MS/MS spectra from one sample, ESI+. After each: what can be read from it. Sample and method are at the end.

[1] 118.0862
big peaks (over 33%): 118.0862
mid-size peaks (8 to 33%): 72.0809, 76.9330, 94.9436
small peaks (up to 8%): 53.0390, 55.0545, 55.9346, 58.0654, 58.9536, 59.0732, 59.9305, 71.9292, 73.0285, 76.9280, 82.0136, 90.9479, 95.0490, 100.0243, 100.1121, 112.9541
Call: The ion is C5H12NO2+. Observed at 468 s.

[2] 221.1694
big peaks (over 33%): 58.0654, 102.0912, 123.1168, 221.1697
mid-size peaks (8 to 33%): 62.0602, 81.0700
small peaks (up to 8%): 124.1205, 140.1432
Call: By mass alone: 102.0912 C5H12NO+, 62.0602 C2H8NO+, 58.0654 C3H8N+. No confident formula. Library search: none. Observed at 481 s.

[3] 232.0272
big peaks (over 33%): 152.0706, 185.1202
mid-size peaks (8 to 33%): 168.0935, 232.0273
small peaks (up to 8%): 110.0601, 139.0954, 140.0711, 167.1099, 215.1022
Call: [M+H]+ of C8H9NO5S, probably Paracetamol sulfate, CC(=O)Nc1ccc(OS(=O)(=O)O)cc1. Likely class: Organic sulfuric acids and derivatives. Observed at 452 s.
Possible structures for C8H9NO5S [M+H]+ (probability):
Paracetamol sulfate, CC(=O)Nc1ccc(OS(=O)(=O)O)cc1 (0.86)
none of these (0.14)
Peak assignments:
m/z 232.0273 C8H10NO5S+ (precursor)
m/z 152.0706 C8H10NO2+ (*Oc1ccc(NC(C)=O)cc1)
m/z 110.0601 C6H8NO+

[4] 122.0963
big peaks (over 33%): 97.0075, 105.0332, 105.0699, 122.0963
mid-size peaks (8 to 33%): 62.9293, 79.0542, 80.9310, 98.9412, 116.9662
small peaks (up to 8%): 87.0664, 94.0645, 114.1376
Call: The ion is C8H12N+. Observed at 478 s.

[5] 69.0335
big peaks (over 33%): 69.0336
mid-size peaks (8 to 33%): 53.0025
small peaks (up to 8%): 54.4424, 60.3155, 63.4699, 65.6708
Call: Best ion formula, uncertain: C4H5O+. This scan alone may not settle the call. Observed at 405 s.
Possible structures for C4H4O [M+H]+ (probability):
bicyclo[1.1.0]butan-2-one, O=C1C2CC12 (0.08)
cyclobutadienol, OC1=CC=C1 (0.03)
none of these (0.89)
Peak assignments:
m/z 69.0336 C4H5O+ (precursor)
m/z 53.0025 C3HO+

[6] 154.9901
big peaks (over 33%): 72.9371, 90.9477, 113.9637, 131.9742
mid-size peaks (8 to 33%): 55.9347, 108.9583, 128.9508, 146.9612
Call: Reads as inorganic or metal-containing ion. Observed at 425 s.

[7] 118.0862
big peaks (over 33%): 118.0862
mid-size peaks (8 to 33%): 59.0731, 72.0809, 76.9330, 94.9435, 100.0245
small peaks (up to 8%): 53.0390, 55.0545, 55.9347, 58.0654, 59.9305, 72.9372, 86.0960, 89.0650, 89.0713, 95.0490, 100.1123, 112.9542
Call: The ion is C5H12NO2+. Observed at 411 s.

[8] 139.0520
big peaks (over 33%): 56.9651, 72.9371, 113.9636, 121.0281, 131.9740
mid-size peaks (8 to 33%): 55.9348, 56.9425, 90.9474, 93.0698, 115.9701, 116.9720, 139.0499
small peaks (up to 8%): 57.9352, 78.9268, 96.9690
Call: Reads as inorganic or metal-containing ion. Observed at 490 s.

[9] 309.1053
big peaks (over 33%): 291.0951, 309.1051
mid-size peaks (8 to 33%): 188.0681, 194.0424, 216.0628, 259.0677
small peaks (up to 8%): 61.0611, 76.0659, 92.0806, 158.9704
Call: Best ion formula, uncertain: C12H18N2NaO6+. Observed at 415 s.
Peak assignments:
m/z 309.1051 C12H18N2NaO6+ (precursor)
m/z 291.0951 C12H16N2NaO5+
m/z 216.0628 C10H11NNaO3+
m/z 194.0424 C7H9NNaO4+
m/z 188.0681 C9H11NNaO2+

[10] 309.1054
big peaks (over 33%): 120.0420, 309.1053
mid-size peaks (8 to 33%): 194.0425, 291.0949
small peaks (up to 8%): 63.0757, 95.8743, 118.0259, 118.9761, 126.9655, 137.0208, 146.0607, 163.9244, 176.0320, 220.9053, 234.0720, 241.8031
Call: Best ion formula, uncertain: C12H18N2NaO6+. Observed at 471 s.
Peak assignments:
m/z 309.1053 C12H18N2NaO6+ (precursor)
m/z 291.0949 C12H16N2NaO5+
m/z 194.0425 C7H9NNaO4+
m/z 176.0320 C7H7NNaO3+
m/z 146.0607 C9H8NO+
m/z 137.0208 C5H6NaO3+
m/z 120.0420 C5H7NNaO+
m/z 118.0259 C5H5NNaO+

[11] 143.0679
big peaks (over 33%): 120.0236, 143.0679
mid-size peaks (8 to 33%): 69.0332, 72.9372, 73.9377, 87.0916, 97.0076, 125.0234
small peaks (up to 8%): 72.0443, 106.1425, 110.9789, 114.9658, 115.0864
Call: By mass alone: 72.0443 C3H6NO+. No confident formula. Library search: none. Observed at 441 s.

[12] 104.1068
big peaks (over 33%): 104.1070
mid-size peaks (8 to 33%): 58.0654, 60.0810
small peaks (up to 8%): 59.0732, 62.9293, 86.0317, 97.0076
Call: Tentatively Choline, C[N+](C)(C)CCO or a related isomer (C5H14NO, [M]+). Likely class: Organonitrogen compounds. Observed at 274 s.
Possible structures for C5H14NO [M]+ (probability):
Choline, C[N+](C)(C)CCO (0.46)
none of these (0.54)
Peak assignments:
m/z 104.1070 C5H14NO+ (precursor)
m/z 60.0810 C3H10N+
m/z 58.0654 C3H8N+

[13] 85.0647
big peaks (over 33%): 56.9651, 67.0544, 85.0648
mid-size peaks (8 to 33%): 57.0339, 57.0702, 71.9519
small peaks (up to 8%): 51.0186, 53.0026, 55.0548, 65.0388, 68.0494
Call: Ion C5H9O+, likely [M+H]+ of C5H8O; structure open. Observed at 502 s.

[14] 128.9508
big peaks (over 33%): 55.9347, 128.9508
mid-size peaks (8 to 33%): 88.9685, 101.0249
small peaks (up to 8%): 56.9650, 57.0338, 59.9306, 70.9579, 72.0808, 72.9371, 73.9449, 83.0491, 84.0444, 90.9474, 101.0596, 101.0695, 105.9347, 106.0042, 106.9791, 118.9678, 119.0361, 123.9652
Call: Reads as inorganic or metal-containing ion. Observed at 293 s.

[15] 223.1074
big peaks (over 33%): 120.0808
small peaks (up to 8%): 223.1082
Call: Ion C11H15N2O3+, likely [M+H]+ of C11H14N2O3; structure open. Observed at 463 s.
Possible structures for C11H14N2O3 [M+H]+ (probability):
Glycyl-phenylalanine, NCC(=O)NC(Cc1ccccc1)C(=O)O (0.30)
none of these (0.70)
Peak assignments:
m/z 223.1082 C11H15N2O3+ (precursor)
m/z 120.0808 C8H10N+

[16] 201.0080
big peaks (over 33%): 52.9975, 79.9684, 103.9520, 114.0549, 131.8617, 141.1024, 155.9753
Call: Reads as inorganic or metal-containing ion. This scan alone may not settle the call. Observed at 413 s.

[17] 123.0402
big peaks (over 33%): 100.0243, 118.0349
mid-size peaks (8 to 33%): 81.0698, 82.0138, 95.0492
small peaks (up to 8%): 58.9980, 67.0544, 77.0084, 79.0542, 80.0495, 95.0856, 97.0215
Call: Likely magnesium adduct ion: MgC4H7N2O+. Observed at 484 s.

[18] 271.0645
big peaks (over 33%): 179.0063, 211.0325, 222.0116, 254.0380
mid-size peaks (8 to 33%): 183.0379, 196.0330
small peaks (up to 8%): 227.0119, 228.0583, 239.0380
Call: Losses from the precursor: NH3 to 254.0380, C2H5NO2 to 196.0330. Formula candidates: C7H12N4NaO6+ 0.31. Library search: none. Observed at 412 s.

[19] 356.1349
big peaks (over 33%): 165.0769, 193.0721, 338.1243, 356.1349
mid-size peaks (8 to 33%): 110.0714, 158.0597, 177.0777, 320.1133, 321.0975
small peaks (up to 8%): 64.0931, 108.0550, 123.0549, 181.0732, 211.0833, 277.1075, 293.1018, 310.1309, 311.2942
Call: Ion C17H18N5O4+, likely [M+H]+ of C17H17N5O4; structure open. Observed at 423 s.
Peak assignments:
m/z 356.1349 C17H18N5O4+ (precursor)
m/z 338.1243 C17H16N5O3+
m/z 321.0975 C17H13N4O3+
m/z 320.1133 C17H14N5O2+
m/z 310.1309 C16H16N5O2+
m/z 277.1075 C16H13N4O+
m/z 211.0833 C8H11N4O3+
m/z 193.0721 C8H9N4O2+
m/z 177.0777 C8H9N4O+
m/z 165.0769 C7H9N4O+
m/z 158.0597 C10H8NO+
m/z 123.0549 C6H7N2O+
m/z 110.0714 C5H8N3+

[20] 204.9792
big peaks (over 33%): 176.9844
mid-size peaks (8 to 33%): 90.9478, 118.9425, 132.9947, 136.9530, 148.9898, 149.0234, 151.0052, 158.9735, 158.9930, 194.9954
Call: Losses from the precursor: CO to 176.9844, CH2O2 to 158.9735. Formula candidates: C6H5O6S+ 0.15. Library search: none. Observed at 338 s.

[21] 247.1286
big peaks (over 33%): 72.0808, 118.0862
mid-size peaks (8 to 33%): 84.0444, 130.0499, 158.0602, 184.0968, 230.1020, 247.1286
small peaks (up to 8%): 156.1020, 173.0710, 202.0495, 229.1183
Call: Tentatively gamma-glutamylvaline, CC(C)C(NC(=O)CCC(N)C(=O)O)C(=O)O (C10H18N2O5, [M+H]+). Observed at 434 s.
Possible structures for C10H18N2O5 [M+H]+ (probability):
gamma-glutamylvaline, CC(C)C(NC(=O)CCC(N)C(=O)O)C(=O)O (0.70)
2-amino-5-[[(1S)-1-carboxybutyl]amino]-5-oxopentanoic acid, CCCC(NC(=O)CCC(N)C(=O)O)C(=O)O (0.04)
none of these (0.26)
Peak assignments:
m/z 247.1286 C10H19N2O5+ (precursor)
m/z 230.1020 C10H16NO5+
m/z 184.0968 C9H14NO3+
m/z 158.0602 C10H8NO+
m/z 130.0499 C5H8NO3+
m/z 118.0862 C5H12NO2+
m/z 84.0444 C4H6NO+
m/z 72.0808 C4H10N+

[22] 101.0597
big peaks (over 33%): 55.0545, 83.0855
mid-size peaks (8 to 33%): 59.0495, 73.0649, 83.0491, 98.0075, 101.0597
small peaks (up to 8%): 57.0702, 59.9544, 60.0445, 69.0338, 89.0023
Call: Ion C5H9O2+, likely [M+H]+ of C5H8O2; structure open. Observed at 468 s.
Possible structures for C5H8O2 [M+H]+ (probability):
Methyl methacrylate, C=C(C)C(=O)OC (0.26)
Tiglic acid, CC=C(C)C(=O)O (0.05)
none of these (0.69)
Peak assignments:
m/z 101.0597 C5H9O2+ (precursor)
m/z 83.0491 C5H7O+
m/z 73.0649 C4H9O+
m/z 59.0495 C3H7O+
m/z 57.0702 C4H9+
m/z 55.0545 C4H7+

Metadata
Source: Homo sapiens
Preparation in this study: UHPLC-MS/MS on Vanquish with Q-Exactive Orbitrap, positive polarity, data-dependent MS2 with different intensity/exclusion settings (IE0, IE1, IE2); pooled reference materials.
Sample: method: LC-MS/MS positive, data-dependent MS2 setting IE0; material: serum (reference material SRM 971)
Title: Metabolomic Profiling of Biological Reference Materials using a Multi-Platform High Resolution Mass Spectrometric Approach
